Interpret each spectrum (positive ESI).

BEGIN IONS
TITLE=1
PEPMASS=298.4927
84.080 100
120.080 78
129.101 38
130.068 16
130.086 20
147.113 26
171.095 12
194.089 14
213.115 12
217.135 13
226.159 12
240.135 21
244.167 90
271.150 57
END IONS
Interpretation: Fragments with one fitting formula: 84.080 C5H10N+. Possible markers: 84.080 (lysine or pipecolate immonium). It comes off at 1.2 min.

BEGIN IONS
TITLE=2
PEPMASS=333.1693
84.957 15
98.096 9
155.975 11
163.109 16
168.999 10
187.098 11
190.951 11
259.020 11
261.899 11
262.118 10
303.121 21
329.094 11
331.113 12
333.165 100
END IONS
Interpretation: Best ion formula, uncertain: C17H26NaO5+. Another ion of the same compound would help confirm this. It comes off at 3.7 min.

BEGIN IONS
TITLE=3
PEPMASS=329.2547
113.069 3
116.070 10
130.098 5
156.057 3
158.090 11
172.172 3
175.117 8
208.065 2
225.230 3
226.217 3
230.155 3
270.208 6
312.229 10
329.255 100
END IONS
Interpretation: The ion is C16H33N4O3+. Likely class: Carboxylic acids and derivatives. It comes off at 3.0 min.
Peak formulas, by exact mass: 113.069: C5H9N2O+; 116.070: C5H10NO2+; 130.098: C5H12N3O+ (loss of C11H21NO2); 175.117: C6H15N4O2+ (loss of C10H18O); 225.230: C14H29N2+ (loss of C2H4N2O3); 226.217: C14H28NO+ (loss of C2H5N3O2); 270.208: C15H28NO3+ (loss of CH5N3); 312.229: C16H30N3O3+ (loss of NH3); 329.255: C16H33N4O3+ (precursor)
Possible structures for C16H32N4O3 [M+H]+ (probability): C10:0 N-Acyl Arginine, CCCCCCCCCC(=O)NC(CCCNC(=N)N)C(=O)O (in silico), p=0.11; not listed, p=0.89

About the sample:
Organism listed for the study: Escherichia coli
Acquired on: maXis 4G
Sample: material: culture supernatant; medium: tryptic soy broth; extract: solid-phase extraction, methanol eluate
Study: AMG Bloom Attack
Repository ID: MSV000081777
